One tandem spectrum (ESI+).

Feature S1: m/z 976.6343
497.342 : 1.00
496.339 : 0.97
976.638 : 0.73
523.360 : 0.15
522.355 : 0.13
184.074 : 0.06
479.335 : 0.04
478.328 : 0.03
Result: A weak lead: LPE 18:1, C23H46NO7P, [2M+NH4]+. Another ion of the same compound would help confirm this. tR 1.8 min.
Peaks: 184.074 C5H15NO4P+; 976.638 C46H96N3O14P2+ precursor

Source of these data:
Organism or sample type: Mus musculus
Study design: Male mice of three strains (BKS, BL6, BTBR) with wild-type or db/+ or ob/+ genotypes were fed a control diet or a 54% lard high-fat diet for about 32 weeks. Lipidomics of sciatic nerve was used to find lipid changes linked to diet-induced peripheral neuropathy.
This injection: method: QTOF positive mode; time: 36 weeks of age; treatment: control diet; material: sciatic nerve; genotype: wild type; strain: BKS (C57BLKS/J)
Project: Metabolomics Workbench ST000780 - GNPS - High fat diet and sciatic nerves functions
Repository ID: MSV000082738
